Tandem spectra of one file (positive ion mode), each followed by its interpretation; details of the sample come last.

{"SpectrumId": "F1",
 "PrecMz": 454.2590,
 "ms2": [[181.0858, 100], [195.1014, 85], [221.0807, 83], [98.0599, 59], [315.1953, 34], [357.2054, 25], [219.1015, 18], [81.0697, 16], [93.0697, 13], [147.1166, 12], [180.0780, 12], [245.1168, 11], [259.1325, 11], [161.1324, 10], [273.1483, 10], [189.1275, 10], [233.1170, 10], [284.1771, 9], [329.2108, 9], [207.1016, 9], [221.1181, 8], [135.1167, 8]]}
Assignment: Tentative composition C27H36NO5+.
Peak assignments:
  81.0697 C6H9+
  93.0697 C7H9+
  98.0599 C5H8NO+
  135.1167 C10H15+
  147.1166 C11H15+
  161.1324 C12H17+
  180.0780 C10H12O3+•
  181.0858 C10H13O3+
  189.1275 C13H17O+
  195.1014 C11H15O3+
  207.1016 C12H15O3+
  219.1015 C13H15O3+
  221.0807 C12H13O4+
  233.1170 C14H17O3+
  245.1168 C15H17O3+
  259.1325 C16H19O3+
  273.1483 C17H21O3+
  315.1953 C20H27O3+
  329.2108 C21H29O3+
  357.2054 C22H29O4+ (loss of C5H7NO)

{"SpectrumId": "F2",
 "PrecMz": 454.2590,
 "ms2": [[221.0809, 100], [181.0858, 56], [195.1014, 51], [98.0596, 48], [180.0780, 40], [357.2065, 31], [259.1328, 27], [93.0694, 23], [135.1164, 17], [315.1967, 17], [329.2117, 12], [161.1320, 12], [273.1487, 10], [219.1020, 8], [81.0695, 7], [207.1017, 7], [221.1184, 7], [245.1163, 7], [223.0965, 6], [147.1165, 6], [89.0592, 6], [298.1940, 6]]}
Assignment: Tentative composition C27H36NO5+.
Peak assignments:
  81.0695 C6H9+
  93.0694 C7H9+
  98.0596 C5H8NO+
  135.1164 C10H15+
  147.1165 C11H15+
  161.1320 C12H17+
  180.0780 C10H12O3+•
  181.0858 C10H13O3+
  195.1014 C11H15O3+
  207.1017 C12H15O3+
  219.1020 C13H15O3+
  221.0809 C12H13O4+
  223.0965 C12H15O4+
  245.1163 C15H17O3+
  259.1328 C16H19O3+
  273.1487 C17H21O3+
  315.1967 C23H25N+•
  329.2117 C21H29O3+
  357.2065 C22H29O4+ (loss of C5H7NO)

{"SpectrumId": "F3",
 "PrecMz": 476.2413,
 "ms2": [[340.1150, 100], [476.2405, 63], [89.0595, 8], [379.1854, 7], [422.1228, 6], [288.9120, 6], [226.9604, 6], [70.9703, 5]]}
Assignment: Tentative composition C27H35NNaO5+. Another ion of the same compound would help confirm this.
Peak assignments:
  340.1150 C17H19NNaO5+
  476.2405 C27H35NNaO5+ precursor

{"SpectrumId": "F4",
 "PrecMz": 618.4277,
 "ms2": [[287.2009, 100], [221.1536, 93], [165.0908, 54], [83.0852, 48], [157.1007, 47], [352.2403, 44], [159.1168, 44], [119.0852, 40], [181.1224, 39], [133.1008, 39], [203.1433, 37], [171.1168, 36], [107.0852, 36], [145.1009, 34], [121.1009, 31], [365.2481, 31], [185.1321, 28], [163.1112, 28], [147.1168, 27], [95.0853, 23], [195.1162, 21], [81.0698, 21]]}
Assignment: By mass alone: 171.1168 C13H15+, 165.0908 C10H13O2+, 163.1112 C11H15O+, 159.1168 C12H15+, 157.1007 C12H13+, 147.1168 C11H15+, 145.1009 C11H13+, 133.1008 C10H13+, 121.1009 C9H13+, 119.0852 C9H11+, 107.0852 C8H11+, 95.0853 C7H11+, 83.0852 C6H11+, 81.0698 C6H9+. Tentative formulas, best first: C38H56N3O4+, score 0.35. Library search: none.

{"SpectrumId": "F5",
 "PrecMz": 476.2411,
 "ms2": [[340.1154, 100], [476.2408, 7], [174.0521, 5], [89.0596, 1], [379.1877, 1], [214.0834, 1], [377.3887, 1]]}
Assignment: Tentative formulas, best first: C22H39NO8P+, score 0.68. Top candidate: [M+H]+ of C22H38NO8P. Under C22H39NO8P+: main product ions: 340.1154 C12H23NO8P+, 174.0521 C3H13NO5P+. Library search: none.

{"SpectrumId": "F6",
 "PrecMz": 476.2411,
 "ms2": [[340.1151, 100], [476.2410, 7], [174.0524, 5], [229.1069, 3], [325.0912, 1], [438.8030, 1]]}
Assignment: Tentative formulas, best first: C22H39NO8P+, score 0.50. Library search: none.

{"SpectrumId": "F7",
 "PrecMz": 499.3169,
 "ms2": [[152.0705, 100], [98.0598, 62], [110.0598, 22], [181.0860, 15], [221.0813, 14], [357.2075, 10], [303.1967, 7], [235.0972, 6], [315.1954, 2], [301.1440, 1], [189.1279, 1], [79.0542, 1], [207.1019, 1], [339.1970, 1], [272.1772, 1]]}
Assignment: By mass alone: 152.0705 C8H10NO2+, 110.0598 C6H8NO+, 98.0598 C5H8NO+. Formula: undetermined. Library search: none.

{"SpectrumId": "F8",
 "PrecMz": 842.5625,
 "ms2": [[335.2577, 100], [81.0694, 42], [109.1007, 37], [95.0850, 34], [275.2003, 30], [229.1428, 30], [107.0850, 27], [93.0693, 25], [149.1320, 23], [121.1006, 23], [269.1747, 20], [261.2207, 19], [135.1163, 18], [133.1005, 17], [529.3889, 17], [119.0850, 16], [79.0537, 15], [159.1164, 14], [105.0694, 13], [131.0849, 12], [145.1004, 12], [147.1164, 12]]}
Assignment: By mass alone: 159.1164 C12H15+, 149.1320 C11H17+, 147.1164 C11H15+, 145.1004 C11H13+, 135.1163 C10H15+, 133.1005 C10H13+, 131.0849 C10H11+, 121.1006 C9H13+, 119.0850 C9H11+, 109.1007 C8H13+, 107.0850 C8H11+, 105.0694 C8H9+, 95.0850 C7H11+, 93.0693 C7H9+, 81.0694 C6H9+, 79.0537 C6H7+. Formula: undetermined. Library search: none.

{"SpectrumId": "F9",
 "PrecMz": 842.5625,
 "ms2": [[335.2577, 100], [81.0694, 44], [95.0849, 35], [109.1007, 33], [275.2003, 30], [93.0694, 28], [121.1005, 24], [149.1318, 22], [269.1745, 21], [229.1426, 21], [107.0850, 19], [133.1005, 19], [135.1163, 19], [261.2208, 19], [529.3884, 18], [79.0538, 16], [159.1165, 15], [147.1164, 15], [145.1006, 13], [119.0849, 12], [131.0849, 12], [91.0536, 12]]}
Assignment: By mass alone: 159.1165 C12H15+, 149.1318 C11H17+, 147.1164 C11H15+, 145.1006 C11H13+, 135.1163 C10H15+, 133.1005 C10H13+, 131.0849 C10H11+, 121.1005 C9H13+, 119.0849 C9H11+, 109.1007 C8H13+, 107.0850 C8H11+, 95.0849 C7H11+, 93.0694 C7H9+, 91.0536 C7H7+, 81.0694 C6H9+, 79.0538 C6H7+. Formula: undetermined. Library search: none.

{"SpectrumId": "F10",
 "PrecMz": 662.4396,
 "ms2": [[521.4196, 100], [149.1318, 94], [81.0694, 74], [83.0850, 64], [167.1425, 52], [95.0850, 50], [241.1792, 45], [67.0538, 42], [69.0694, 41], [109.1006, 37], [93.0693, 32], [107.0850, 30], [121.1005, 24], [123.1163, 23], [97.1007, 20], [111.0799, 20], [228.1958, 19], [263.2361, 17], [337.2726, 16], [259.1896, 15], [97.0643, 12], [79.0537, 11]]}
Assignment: Tentative composition C34H65NO9P+.
Peak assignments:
  67.0538 C5H7+
  69.0694 C5H9+
  79.0537 C6H7+
  81.0694 C6H9+
  83.0850 C6H11+
  93.0693 C7H9+
  95.0850 C7H11+
  97.0643 C6H9O+
  97.1007 C7H13+
  107.0850 C8H11+
  109.1006 C8H13+
  111.0799 C7H11O+
  121.1005 C9H13+
  123.1163 C9H15+
  149.1318 C11H17+
  167.1425 C11H19O+
  228.1958 C13H26NO2+
  241.1792 C14H25O3+
  259.1896 C14H27O4+
  263.2361 C18H31O+
  337.2726 C21H37O3+
  521.4196 C32H57O5+

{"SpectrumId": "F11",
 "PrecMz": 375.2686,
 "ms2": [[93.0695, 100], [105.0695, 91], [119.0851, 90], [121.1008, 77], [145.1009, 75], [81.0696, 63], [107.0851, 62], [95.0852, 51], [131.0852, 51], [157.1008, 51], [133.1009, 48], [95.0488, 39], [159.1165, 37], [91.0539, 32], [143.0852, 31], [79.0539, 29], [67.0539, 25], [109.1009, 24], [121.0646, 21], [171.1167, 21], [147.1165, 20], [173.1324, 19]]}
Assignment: Tentative composition C27H35O+.
Chance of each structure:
  3-hydroxy-10'-apo-alpha-carotenal, CC(C=CC=O)=CC=CC=C(C)C=CC=C(C)C=CC1C(C)=CC(O)CC1(C)C as [M+H-H2O]+ (0.13)
  CC(C=CC=O)=CC=CC=C(C)C=CC=C(C)C=CC1C(C)=CC=CC1(C)C as [M+H]+ (in silico) (0.09)
  not listed (0.78)
Peak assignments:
  67.0539 C5H7+
  79.0539 C6H7+
  81.0696 C6H9+
  91.0539 C7H7+
  93.0695 C7H9+
  95.0488 C6H7O+
  95.0852 C7H11+
  105.0695 C8H9+
  107.0851 C8H11+
  109.1009 C8H13+
  119.0851 C9H11+
  121.0646 C8H9O+
  121.1008 C9H13+
  131.0852 C10H11+
  133.1009 C10H13+
  143.0852 C11H11+
  145.1009 C11H13+
  147.1165 C11H15+
  157.1008 C12H13+
  159.1165 C12H15+
  171.1167 C13H15+
  173.1324 C13H17+

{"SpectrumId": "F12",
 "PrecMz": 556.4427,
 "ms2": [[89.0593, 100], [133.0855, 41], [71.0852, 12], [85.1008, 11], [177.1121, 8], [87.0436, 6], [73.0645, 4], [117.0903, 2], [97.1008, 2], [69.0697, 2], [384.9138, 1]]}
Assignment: [M+NH4]+ of C28H58O9; probably Octaethylene glycol monododecyl ether, CCCCCCCCCCCCOCCOCCOCCOCCOCCOCCOCCOCCO or a near isomer. Class: Organooxygen compounds.
Chance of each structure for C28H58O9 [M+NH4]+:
  Octaethylene glycol monododecyl ether, CCCCCCCCCCCCOCCOCCOCCOCCOCCOCCOCCOCCO (0.74)
  not listed (0.26)
Peak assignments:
  71.0852 C5H11+
  73.0645 C4H9O+
  85.1008 C6H13+
  87.0436 C4H7O2+
  89.0593 C4H9O2+
  133.0855 C6H13O3+
  177.1121 C8H17O4+

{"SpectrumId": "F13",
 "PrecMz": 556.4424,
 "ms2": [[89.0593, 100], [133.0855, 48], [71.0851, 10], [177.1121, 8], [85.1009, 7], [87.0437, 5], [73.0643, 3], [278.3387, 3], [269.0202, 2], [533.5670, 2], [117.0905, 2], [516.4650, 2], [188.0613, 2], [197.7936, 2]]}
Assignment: [M+NH4]+ of C28H58O9; probably Octaethylene glycol monododecyl ether, CCCCCCCCCCCCOCCOCCOCCOCCOCCOCCOCCOCCO or a near isomer. Class: Organooxygen compounds.
Chance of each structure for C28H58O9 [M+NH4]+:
  Octaethylene glycol monododecyl ether, CCCCCCCCCCCCOCCOCCOCCOCCOCCOCCOCCOCCO (0.73)
  not listed (0.27)
Peak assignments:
  71.0851 C5H11+
  85.1009 C6H13+
  87.0437 C4H7O2+
  89.0593 C4H9O2+
  133.0855 C6H13O3+
  177.1121 C8H17O4+

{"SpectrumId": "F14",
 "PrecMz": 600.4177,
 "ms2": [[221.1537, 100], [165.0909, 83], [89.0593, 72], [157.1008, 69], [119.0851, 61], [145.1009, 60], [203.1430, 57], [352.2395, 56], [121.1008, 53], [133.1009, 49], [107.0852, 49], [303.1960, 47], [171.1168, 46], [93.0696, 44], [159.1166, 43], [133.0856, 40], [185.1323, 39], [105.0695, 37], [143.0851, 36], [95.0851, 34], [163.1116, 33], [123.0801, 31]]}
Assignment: By mass alone: 171.1168 C13H15+, 165.0909 C10H13O2+, 163.1116 C11H15O+, 159.1166 C12H15+, 157.1008 C12H13+, 145.1009 C11H13+, 143.0851 C11H11+, 133.1009 C10H13+, 133.0856 C6H13O3+, 123.0801 C8H11O+, 121.1008 C9H13+, 119.0851 C9H11+, 107.0852 C8H11+, 105.0695 C8H9+, 95.0851 C7H11+, 93.0696 C7H9+, 89.0593 C4H9O2+. Commonly read as 133.0856 (polyethylene glycol unit), 89.0593 (polyethylene glycol unit), though other structures fit. Formula: undetermined. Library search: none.

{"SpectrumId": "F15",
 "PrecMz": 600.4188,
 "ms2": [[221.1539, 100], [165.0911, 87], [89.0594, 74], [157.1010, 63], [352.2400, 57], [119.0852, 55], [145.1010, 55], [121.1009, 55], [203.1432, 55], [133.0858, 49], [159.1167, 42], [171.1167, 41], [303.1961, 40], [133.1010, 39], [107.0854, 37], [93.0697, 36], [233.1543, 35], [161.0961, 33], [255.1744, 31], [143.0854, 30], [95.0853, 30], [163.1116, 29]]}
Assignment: By mass alone: 171.1167 C13H15+, 165.0911 C10H13O2+, 163.1116 C11H15O+, 159.1167 C12H15+, 157.1010 C12H13+, 145.1010 C11H13+, 143.0854 C11H11+, 133.1010 C10H13+, 133.0858 C6H13O3+, 121.1009 C9H13+, 119.0852 C9H11+, 107.0854 C8H11+, 95.0853 C7H11+, 93.0697 C7H9+, 89.0594 C4H9O2+. Commonly read as 133.0858 (polyethylene glycol unit), 89.0594 (polyethylene glycol unit), though other structures fit. Formula: undetermined. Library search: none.

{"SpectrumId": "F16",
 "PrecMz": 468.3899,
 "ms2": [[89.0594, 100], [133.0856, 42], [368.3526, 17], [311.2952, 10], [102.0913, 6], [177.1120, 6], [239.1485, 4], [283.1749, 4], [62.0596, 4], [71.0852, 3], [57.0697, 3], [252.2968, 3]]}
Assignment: [M+NH4]+ of C24H50O7; a weak lead is Hexaethylene glycol monododecyl ether, CCCCCCCCCCCCOCCOCCOCCOCCOCCOCCO or something close to it. Class: Organooxygen compounds.
Chance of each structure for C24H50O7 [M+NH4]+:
  Hexaethylene glycol monododecyl ether, CCCCCCCCCCCCOCCOCCOCCOCCOCCOCCO (0.66)
  not listed (0.34)
Peak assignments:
  239.1485 C10H23O6+
  368.3526 C23H46NO2+

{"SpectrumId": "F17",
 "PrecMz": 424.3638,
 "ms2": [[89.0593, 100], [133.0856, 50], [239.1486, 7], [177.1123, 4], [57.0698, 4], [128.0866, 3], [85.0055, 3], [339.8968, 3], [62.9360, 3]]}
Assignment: [M+NH4]+ of C22H46O6; probably Laureth-5, CCCCCCCCCCCCOCCOCCOCCOCCOCCO or a near isomer. Class: Organooxygen compounds.
Chance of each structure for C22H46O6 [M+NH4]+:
  Laureth-5, CCCCCCCCCCCCOCCOCCOCCOCCOCCO (0.47)
  CCCCCCCCCCC(C)OCCOCCOCCOCCOCCO (0.17)
  CCCCCCCCCC(CC)OCCOCCOCCOCCOCCO (0.09)
  CCCCCCCC(CCCC)OCCOCCOCCOCCOCCO (0.04)
  not listed (0.23)
Peak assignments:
  239.1486 C10H23O6+

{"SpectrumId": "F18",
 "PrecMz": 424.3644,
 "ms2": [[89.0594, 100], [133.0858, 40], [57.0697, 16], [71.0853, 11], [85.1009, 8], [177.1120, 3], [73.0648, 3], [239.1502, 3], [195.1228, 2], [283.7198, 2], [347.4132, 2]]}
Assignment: [M+NH4]+ of C22H46O6; a weak lead is Laureth-5, CCCCCCCCCCCCOCCOCCOCCOCCOCCO or something close to it. Class: Organooxygen compounds.
Chance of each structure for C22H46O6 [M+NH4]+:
  Laureth-5, CCCCCCCCCCCCOCCOCCOCCOCCOCCO (0.68)
  CCCCCC(C)CCCCCOCCOCCOCCOCCOCCO (0.07)
  CCCCCCCCC(C)CCOCCOCCOCCOCCOCCO (0.06)
  CCCCCCC(C)CCCCOCCOCCOCCOCCOCCO (0.03)
  not listed (0.16)
Peak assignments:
  57.0697 C4H9+
  71.0853 C5H11+
  85.1009 C6H13+

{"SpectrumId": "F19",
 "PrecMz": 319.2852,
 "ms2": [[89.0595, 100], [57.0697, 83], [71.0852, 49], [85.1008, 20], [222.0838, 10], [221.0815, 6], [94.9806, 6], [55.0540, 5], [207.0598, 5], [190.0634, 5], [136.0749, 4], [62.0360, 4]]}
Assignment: [M+H]+ of C18H38O4; probably Triethylene Glycol Monododecyl Ether, CCCCCCCCCCCCOCCOCCOCCO or a near isomer. Class: Organooxygen compounds.
Chance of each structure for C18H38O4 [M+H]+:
  Triethylene Glycol Monododecyl Ether, CCCCCCCCCCCCOCCOCCOCCO (0.74)
  not listed (0.26)
Peak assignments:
  55.0540 C4H7+
  57.0697 C4H9+
  71.0852 C5H11+
  85.1008 C6H13+

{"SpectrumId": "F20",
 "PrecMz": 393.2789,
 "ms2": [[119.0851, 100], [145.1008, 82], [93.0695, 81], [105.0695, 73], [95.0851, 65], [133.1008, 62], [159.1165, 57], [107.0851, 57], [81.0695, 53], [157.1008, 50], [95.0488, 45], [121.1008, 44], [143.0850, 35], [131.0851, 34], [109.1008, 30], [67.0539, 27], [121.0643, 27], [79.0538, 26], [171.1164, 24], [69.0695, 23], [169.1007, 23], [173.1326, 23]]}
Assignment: Likely formula C27H36O2 ([M+H]+, ion C27H37O2+). Class: Prenol lipids.
Chance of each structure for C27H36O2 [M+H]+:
  3-hydroxy-10'-apo-alpha-carotenal, CC(C=CC=O)=CC=CC=C(C)C=CC=C(C)C=CC1C(C)=CC(O)CC1(C)C (0.37)
  not listed (0.63)
Peak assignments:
  67.0539 C5H7+
  69.0695 C5H9+
  79.0538 C6H7+
  81.0695 C6H9+
  93.0695 C7H9+
  95.0488 C6H7O+
  95.0851 C7H11+
  105.0695 C8H9+
  107.0851 C8H11+
  109.1008 C8H13+
  119.0851 C9H11+
  121.0643 C8H9O+
  121.1008 C9H13+
  131.0851 C10H11+
  133.1008 C10H13+
  143.0850 C11H11+
  145.1008 C11H13+
  157.1008 C12H13+
  159.1165 C12H15+
  169.1007 C13H13+
  171.1164 C13H15+
  173.1326 C13H17+

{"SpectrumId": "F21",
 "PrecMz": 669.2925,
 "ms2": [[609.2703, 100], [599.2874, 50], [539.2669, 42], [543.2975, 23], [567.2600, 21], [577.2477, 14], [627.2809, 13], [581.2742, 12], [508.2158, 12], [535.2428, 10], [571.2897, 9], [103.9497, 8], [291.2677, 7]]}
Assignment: Precursor loses C2H2O to 627.2809, C2H4O2 to 609.2703. Formula: undetermined. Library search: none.

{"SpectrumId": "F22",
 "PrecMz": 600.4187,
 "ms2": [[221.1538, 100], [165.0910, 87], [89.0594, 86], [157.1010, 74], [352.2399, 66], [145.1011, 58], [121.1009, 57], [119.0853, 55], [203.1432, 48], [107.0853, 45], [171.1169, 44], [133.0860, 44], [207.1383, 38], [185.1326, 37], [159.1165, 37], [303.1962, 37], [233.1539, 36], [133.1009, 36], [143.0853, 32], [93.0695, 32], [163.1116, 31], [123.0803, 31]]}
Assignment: By mass alone: 171.1169 C13H15+, 165.0910 C10H13O2+, 163.1116 C11H15O+, 159.1165 C12H15+, 157.1010 C12H13+, 145.1011 C11H13+, 143.0853 C11H11+, 133.1009 C10H13+, 133.0860 C6H13O3+, 123.0803 C8H11O+, 121.1009 C9H13+, 119.0853 C9H11+, 107.0853 C8H11+, 93.0695 C7H9+, 89.0594 C4H9O2+. Commonly read as 133.0860 (polyethylene glycol unit), 89.0594 (polyethylene glycol unit), though other structures fit. Formula: undetermined. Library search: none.
